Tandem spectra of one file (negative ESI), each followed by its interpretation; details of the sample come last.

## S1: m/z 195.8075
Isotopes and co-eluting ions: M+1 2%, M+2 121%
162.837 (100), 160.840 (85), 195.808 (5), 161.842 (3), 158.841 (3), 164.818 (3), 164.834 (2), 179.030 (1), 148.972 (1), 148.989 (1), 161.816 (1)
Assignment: Likely inorganic or metal-containing ion. It comes off at 847 s. Energy setting: 13.2.

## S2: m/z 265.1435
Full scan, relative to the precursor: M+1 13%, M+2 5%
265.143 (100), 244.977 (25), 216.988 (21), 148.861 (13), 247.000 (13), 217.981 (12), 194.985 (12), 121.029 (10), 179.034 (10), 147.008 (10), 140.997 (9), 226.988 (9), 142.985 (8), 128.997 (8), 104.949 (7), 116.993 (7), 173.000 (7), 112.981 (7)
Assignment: Tentative composition C15H21O4-. This scan alone may not settle the call. It comes off at 850 s. Energy setting: 19.

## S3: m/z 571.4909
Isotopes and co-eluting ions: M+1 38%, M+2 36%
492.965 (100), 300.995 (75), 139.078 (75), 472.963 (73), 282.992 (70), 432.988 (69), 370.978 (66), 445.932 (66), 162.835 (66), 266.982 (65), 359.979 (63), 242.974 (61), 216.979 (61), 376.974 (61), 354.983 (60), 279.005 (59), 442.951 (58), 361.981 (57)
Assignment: Tentative composition C34H67O6-. Some main peaks are unassigned, so the spectrum may be mixed. It comes off at 851 s. Energy setting: 43.

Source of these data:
Organism or sample type: Homo sapiens
Mass spectrometer: Agilent 6550 QTOF
Study design: Case-control metabolomics of follicular fluid from women undergoing IVF, comparing women with unexplained infertility to controls whose male partners had abnormal semen parameters. Samples were analysed by HILIC and reversed-phase LC-MS/MS in positive and negative modes.
Material: follicular fluid
Method: RPLC negative mode
Sample metadata: sample source: Follicular fluid; fertility status: Control
Data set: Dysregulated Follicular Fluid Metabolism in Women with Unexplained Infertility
